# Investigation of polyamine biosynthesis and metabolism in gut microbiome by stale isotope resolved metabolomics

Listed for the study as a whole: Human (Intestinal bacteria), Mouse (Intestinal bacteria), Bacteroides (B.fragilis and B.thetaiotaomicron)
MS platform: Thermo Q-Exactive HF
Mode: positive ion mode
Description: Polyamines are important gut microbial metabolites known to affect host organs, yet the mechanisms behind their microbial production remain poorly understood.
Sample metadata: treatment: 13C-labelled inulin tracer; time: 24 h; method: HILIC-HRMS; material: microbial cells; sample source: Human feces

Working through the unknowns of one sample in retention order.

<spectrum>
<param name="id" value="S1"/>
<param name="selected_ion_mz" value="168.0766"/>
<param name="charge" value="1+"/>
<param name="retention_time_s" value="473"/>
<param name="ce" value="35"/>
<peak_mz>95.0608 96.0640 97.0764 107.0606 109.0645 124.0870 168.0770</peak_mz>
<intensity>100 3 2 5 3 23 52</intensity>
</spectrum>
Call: Likely Spinacine, O=C(O)C1Cc2[nH]cnc2CN1 (C7H9N3O2, [M+H]+). Class: Carboxylic acids and derivatives. Confidence 0.85.
Chance of each structure for C7H9N3O2 [M+H]+: Spinacine, O=C(O)C1Cc2[nH]cnc2CN1 85%; none of these 15%
Peaks: 95.0608 C5H7N2+ (C2H3NO2 lost); 107.0606 C6H7N2+ (CH3NO2 lost); 124.0870 C6H10N3+ (CO2 lost); 168.0770 C7H10N3O2+ (precursor)

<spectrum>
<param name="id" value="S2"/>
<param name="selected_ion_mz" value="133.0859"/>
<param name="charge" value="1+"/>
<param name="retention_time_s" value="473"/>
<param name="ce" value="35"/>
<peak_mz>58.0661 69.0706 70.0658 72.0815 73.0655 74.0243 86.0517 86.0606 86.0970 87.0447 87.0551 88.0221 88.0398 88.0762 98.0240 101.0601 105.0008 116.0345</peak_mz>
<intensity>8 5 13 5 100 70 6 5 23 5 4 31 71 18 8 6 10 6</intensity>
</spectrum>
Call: Neutral losses: C2H4O2 to 73.0655. Small ions: 101.0601 C5H9O2+, 88.0762 C4H10NO+, 88.0398 C3H6NO2+, 74.0243 C2H4NO2+, 73.0655 C4H9O+, 70.0658 C4H8N+.

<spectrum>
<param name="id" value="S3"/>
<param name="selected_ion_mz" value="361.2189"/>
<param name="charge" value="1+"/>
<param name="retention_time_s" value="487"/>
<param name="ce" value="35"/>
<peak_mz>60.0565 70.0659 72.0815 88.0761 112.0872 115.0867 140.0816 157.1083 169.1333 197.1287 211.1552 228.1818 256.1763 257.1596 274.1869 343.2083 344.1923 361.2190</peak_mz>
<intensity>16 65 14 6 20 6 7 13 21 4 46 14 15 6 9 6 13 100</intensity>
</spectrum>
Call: Tentatively Arg-Val-Ser, CC(C)C(NC(=O)C(N)CCCN=C(N)N)C(=O)NC(CO)C(=O)O or a related isomer (C14H28N6O5, [M+H]+). Confidence 0.66.
Chance of each structure for C14H28N6O5 [M+H]+: Arg-Val-Ser, CC(C)C(NC(=O)C(N)CCCN=C(N)N)C(=O)NC(CO)C(=O)O 66%; none of these 34%
Peaks: 70.0659 C4H8N+; 72.0815 C4H10N+; 88.0761 C4H10NO+; 112.0872 C5H10N3+; 115.0867 C5H11N2O+; 140.0816 C6H10N3O+; 157.1083 C6H13N4O+; 169.1333 C9H17N2O+; 197.1287 C10H17N2O2+; 211.1552 C10H19N4O+; 228.1818 C10H22N5O+; 361.2190 C14H29N6O5+ (precursor)

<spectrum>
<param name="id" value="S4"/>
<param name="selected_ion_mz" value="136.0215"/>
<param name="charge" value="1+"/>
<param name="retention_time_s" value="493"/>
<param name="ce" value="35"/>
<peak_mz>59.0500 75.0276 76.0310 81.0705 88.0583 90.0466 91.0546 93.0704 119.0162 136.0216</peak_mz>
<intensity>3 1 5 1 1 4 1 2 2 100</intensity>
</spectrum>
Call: Unknown.

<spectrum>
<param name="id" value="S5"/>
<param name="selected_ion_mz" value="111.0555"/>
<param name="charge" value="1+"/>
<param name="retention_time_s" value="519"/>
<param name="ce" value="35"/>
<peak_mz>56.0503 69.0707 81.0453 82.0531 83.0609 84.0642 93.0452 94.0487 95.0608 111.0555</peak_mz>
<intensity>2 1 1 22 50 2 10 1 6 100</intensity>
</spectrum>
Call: Likely Imidazole-4-acetaldehyde, O=CCc1c[nH]cn1 (C5H6N2O, [M+H]+). Class: Azoles. Confidence 0.72.
Chance of each structure for C5H6N2O [M+H]+: Imidazole-4-acetaldehyde, O=CCc1c[nH]cn1 72%; none of these 28%
Peaks: 56.0503 C3H6N+ (C2HNO lost); 83.0609 C4H7N2+ (CO lost); 93.0452 C5H5N2+ (H2O lost); 111.0555 C5H7N2O+ (precursor)

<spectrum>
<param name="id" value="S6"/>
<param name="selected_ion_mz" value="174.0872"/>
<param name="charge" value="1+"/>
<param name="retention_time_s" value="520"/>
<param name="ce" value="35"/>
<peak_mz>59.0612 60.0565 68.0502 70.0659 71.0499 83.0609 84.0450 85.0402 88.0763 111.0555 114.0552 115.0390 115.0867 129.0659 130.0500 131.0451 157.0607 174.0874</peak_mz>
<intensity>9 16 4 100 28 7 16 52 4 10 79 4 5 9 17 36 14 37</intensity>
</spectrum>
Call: Ion formula probably C6H12N3O3+. Confidence 0.83.
Chance of each structure for C6H11N3O3 [M+H]+: 2-oxoarginine, N=C(N)NCCCC(=O)C(=O)O 29%; none of these 71%
Peaks: 59.0612 C2H7N2+; 70.0659 C4H8N+; 71.0499 C4H7O+; 83.0609 C4H7N2+ (C2H5NO3 lost); 84.0450 C4H6NO+ (C2H6N2O2 lost); 85.0402 C3H5N2O+ (C3H7NO2 lost); 88.0763 C4H10NO+ (C2H2N2O2 lost); 111.0555 C5H7N2O+ (CH5NO2 lost); 114.0552 C5H8NO2+ (CH4N2O lost); 115.0390 C5H7O3+ (CH5N3 lost); 115.0867 C5H11N2O+ (CHNO2 lost); 129.0659 C5H9N2O2+ (CH3NO lost); 130.0500 C5H8NO3+ (CH4N2 lost); 131.0451 C4H7N2O3+ (C2H5N lost); 157.0607 C6H9N2O3+ (NH3 lost); 174.0874 C6H12N3O3+ (precursor)

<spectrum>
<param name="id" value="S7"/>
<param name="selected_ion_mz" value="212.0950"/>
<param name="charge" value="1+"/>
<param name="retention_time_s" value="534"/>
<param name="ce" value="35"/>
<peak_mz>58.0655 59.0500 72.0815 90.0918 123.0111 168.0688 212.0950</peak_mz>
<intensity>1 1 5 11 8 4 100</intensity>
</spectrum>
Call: The ion is C7H18NO4S+. Class: Organic sulfonic acids and derivatives. Confidence 1.00.
Chance of each structure for C7H17NO4S [M+H]+: C[N+](C)(CCO)CCCS(=O)(=O)[O-] 30%; none of these 70%
Peaks: 58.0655 C3H8N+; 59.0500 C3H7O+; 72.0815 C4H10N+; 90.0918 C4H12NO+; 123.0111 C3H7O3S+ (C4H11NO lost); 168.0688 C5H14NO3S+ (C2H4O lost); 212.0950 C7H18NO4S+ (precursor)

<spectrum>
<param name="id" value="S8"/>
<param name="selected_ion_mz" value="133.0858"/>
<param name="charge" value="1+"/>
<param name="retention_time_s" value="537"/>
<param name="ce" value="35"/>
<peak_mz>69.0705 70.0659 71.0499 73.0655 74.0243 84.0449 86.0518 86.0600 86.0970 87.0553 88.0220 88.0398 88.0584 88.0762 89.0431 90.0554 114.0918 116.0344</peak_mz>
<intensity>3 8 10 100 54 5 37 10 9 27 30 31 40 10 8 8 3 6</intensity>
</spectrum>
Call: Ion C6H13O3+, likely [M+H]+ of C6H12O3; structure open. Much of the strong signal is not assigned to this ion.

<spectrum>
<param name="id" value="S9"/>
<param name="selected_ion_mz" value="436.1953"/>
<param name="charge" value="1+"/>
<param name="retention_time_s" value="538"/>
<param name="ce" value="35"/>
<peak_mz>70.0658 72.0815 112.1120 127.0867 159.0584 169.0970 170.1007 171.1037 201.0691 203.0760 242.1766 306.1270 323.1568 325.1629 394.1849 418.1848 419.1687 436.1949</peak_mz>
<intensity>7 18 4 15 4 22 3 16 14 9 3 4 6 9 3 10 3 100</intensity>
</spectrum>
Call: Ion formula probably C17H32N5O4S2+. What was isolated is the M+2 isotope of that ion. Confidence 0.69.

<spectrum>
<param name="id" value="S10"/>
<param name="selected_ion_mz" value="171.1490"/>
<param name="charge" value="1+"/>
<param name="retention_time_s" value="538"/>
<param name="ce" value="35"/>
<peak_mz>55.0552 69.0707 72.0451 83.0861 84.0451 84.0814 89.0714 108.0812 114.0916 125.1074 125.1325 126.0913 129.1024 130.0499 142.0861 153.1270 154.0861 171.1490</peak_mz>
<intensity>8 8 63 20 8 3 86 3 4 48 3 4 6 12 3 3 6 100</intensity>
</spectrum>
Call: Tentatively 3-Cyclohexyl-1,1-dimethylurea, CN(C)C(=O)NC1CCCCC1 or a related isomer (C9H18N2O, [M+H]+). Confidence 0.54.
Chance of each structure for C9H18N2O [M+H]+: 3-Cyclohexyl-1,1-dimethylurea, CN(C)C(=O)NC1CCCCC1 31%; none of these 69%
Peaks: 55.0552 C4H7+; 69.0707 C5H9+; 72.0451 C3H6NO+ (C6H13N lost); 83.0861 C6H11+ (C3H8N2O lost); 84.0451 C4H6NO+ (C5H13N lost); 89.0714 C3H9N2O+ (C6H10 lost); 108.0812 C7H10N+ (C2H9NO lost); 114.0916 C6H12NO+ (C3H7N lost); 125.1074 C7H13N2+ (C2H6O lost); 126.0913 C7H12NO+ (C2H7N lost); 129.1024 C6H13N2O+ (C3H6 lost); 171.1490 C9H19N2O+ (precursor)

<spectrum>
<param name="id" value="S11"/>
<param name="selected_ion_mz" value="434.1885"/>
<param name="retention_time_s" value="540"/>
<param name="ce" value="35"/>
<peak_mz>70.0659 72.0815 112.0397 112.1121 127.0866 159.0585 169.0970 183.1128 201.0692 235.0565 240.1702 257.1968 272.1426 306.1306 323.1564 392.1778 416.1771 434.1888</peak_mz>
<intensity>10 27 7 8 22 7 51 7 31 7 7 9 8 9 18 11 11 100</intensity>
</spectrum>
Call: Ion C17H32N5O4S2+, likely [M+H]+ of C17H31N5O4S2; structure open. Class: Carboxylic acids and derivatives. Confidence 0.87.
Peaks: 70.0659 C4H8N+; 72.0815 C4H10N+; 112.0397 C5H6NO2+; 112.1121 C7H14N+; 127.0866 C6H11N2O+; 159.0585 C6H11N2OS+; 169.0970 C8H13N2O2+; 183.1128 C9H15N2O2+; 201.0692 C8H13N2O2S+; 272.1426 C12H22N3O2S+; 306.1306 C12H24N3O2S2+; 434.1888 C17H32N5O4S2+ (precursor)

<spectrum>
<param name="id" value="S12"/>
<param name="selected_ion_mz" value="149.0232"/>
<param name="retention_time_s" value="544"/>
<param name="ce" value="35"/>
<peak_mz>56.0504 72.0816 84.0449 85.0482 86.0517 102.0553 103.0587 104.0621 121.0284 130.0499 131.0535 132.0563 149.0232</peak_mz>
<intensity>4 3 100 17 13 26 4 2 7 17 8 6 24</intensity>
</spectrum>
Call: Ion formula probably C8H5O3+. Possibly formed in the source. Much of the strong signal is not assigned to this ion.

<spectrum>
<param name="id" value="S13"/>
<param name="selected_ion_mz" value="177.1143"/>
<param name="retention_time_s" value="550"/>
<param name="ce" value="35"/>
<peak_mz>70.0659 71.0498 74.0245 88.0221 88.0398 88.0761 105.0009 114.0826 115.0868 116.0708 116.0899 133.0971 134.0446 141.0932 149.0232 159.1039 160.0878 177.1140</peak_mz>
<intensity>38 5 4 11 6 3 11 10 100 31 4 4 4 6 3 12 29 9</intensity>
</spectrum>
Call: Neutral losses: NH3 to 160.0878, H2O to 159.1039. Small ions: 160.0878 C9H10N3+, 71.0498 C4H7O+.

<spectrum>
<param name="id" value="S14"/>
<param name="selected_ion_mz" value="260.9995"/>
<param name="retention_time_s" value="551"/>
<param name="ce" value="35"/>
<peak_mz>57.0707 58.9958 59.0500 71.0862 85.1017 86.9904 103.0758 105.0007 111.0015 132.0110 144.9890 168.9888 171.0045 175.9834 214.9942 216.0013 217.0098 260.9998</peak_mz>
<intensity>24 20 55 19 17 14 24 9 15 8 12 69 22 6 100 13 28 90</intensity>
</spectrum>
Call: Neutral losses: CO2 to 217.0098, CH2O2 to 214.9942.

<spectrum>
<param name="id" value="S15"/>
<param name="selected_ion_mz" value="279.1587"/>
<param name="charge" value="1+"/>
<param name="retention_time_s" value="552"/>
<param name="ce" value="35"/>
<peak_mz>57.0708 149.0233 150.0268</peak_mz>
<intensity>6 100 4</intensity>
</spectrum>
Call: Tentatively Dibutyl phthalate, CCCCOC(=O)c1ccccc1C(=O)OCCCC or a related isomer (C16H22O4, [M+H]+). Class: Benzene and substituted derivatives. Confidence 0.55.
Chance of each structure for C16H22O4 [M+H]+: Dibutyl phthalate, CCCCOC(=O)c1ccccc1C(=O)OCCCC 55%; Diisobutyl phthalate, CC(C)COC(=O)c1ccccc1C(=O)OCC(C)C 11%; none of these 34%
Peaks: 57.0708 C4H9+; 149.0233 C8H5O3+

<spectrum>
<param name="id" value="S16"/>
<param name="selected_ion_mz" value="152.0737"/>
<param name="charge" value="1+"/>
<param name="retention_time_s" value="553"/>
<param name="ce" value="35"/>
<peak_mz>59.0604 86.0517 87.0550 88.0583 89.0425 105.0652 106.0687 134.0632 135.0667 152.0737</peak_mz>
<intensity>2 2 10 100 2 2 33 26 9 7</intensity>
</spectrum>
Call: Neutral losses: H2O to 134.0632, CH2O2 to 106.0687, CH2O2 + H2O to 88.0583.

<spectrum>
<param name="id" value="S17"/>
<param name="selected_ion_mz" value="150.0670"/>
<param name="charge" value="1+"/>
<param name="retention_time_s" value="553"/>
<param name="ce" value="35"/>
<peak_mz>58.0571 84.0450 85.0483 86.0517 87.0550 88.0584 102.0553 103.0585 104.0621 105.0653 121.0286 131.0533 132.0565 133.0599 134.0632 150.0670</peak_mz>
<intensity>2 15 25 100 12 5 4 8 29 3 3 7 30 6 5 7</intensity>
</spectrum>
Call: The ion is C5H10NO4+. What was isolated is the M+2 isotope of that ion.

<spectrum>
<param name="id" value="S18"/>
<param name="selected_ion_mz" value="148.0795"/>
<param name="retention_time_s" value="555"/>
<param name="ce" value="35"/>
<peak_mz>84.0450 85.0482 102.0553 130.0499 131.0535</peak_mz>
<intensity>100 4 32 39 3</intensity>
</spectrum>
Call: Likely Glutamine, NC(=O)CCC(N)C(=O)O (C5H10N2O3, [M+H]+). Class: Carboxylic acids and derivatives. What was isolated is the M+1 isotope of that ion. Confidence 0.85. The spectrum may be mixed.

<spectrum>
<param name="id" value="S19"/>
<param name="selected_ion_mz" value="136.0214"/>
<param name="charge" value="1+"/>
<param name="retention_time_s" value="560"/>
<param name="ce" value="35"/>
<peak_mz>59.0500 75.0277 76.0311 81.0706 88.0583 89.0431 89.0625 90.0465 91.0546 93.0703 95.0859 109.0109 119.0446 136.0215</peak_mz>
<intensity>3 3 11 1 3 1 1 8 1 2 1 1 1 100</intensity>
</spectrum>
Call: Ion formula probably C7H6NS+. The call may need more than this one scan. Confidence 0.73.
Peaks: 76.0311 C6H4+•; 90.0465 C7H6+•; 109.0109 C6H5S+ (HCN lost); 136.0215 C7H6NS+ (precursor)

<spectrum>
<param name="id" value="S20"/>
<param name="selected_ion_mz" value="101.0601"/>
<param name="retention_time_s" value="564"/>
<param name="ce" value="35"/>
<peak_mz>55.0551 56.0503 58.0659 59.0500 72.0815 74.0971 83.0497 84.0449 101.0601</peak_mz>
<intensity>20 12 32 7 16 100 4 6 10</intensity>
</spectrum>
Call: Neutral losses: CH2O2 to 55.0551.

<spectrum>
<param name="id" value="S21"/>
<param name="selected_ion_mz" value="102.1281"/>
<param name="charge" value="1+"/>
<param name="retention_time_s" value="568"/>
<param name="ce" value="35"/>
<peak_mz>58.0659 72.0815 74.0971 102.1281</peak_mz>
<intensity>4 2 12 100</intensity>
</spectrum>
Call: Likely Triethylamine, CCN(CC)CC (C6H15N, [M+H]+). Class: Organonitrogen compounds. Confidence 0.77.
Chance of each structure for C6H15N [M+H]+: Triethylamine, CCN(CC)CC 77%; none of these 23%
Peaks: 58.0659 C3H8N+ (C3H8 lost); 72.0815 C4H10N+ (C2H6 lost); 74.0971 C4H12N+ (C2H4 lost); 102.1281 C6H16N+ (precursor)

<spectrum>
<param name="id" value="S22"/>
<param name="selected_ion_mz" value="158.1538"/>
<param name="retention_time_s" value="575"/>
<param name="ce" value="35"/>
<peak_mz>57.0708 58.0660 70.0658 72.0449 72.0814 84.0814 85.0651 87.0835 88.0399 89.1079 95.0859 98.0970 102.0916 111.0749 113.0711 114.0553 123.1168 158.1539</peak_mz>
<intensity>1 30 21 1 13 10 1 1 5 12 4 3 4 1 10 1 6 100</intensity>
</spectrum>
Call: Ion C9H20NO+, likely [M+H]+ of C9H19NO; structure open. Confidence 0.73.
Chance of each structure for C9H19NO [M+H]+: 2,2,6,6-Tetramethyl-4-piperidinol, CC1(C)CC(O)CC(C)(C)N1 44%; none of these 56%
Peaks: 57.0708 C4H9+; 58.0660 C3H8N+; 70.0658 C4H8N+ (C5H12O lost); 72.0449 C3H6NO+ (C6H14 lost); 72.0814 C4H10N+ (C5H10O lost); 84.0814 C5H10N+ (C4H10O lost); 85.0651 C5H9O+ (C4H11N lost); 95.0859 C7H11+ (C2H9NO lost); 98.0970 C6H12N+ (C3H8O lost); 102.0916 C5H12NO+ (C4H8 lost); 123.1168 C9H15+ (H2O + NH3 lost); 158.1539 C9H20NO+ (precursor)

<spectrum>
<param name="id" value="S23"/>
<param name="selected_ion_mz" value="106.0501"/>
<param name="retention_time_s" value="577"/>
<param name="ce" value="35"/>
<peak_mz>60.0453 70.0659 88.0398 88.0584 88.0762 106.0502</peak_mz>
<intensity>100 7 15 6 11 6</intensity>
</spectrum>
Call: Likely SERINE, NC(CO)C(=O)O (C3H7NO3, [M+H]+). Class: Carboxylic acids and derivatives. Confidence 0.82.
Chance of each structure for C3H7NO3 [M+H]+: SERINE, NC(CO)C(=O)O 82%; none of these 18%
Peaks: 60.0453 C2H6NO+ (CH2O2 lost); 88.0398 C3H6NO2+ (H2O lost); 106.0502 C3H8NO3+ (precursor)

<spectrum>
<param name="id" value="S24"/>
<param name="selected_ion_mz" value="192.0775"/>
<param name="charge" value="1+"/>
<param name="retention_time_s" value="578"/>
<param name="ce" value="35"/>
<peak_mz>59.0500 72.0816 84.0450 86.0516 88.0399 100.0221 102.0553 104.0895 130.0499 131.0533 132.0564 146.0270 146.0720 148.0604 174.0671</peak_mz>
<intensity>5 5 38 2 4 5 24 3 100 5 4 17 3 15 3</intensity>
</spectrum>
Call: Likely N-acetyl-dl-glutamic acid, CC(=O)NC(CCC(=O)O)C(=O)O (C7H11NO5, [M+H]+). Class: Carboxylic acids and derivatives. What was isolated is the M+2 isotope of that ion. Confidence 0.78.

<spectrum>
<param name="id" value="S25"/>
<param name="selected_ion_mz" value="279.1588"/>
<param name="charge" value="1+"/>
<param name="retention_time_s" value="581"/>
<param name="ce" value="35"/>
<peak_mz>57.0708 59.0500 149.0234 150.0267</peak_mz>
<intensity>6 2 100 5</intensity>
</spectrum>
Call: Tentatively Dibutyl phthalate, CCCCOC(=O)c1ccccc1C(=O)OCCCC or a related isomer (C16H22O4, [M+H]+). Class: Benzene and substituted derivatives. Confidence 0.55.
Chance of each structure for C16H22O4 [M+H]+: Dibutyl phthalate, CCCCOC(=O)c1ccccc1C(=O)OCCCC 55%; Diisobutyl phthalate, CC(C)COC(=O)c1ccccc1C(=O)OCC(C)C 11%; none of these 34%
Peaks: 57.0708 C4H9+; 149.0234 C8H5O3+
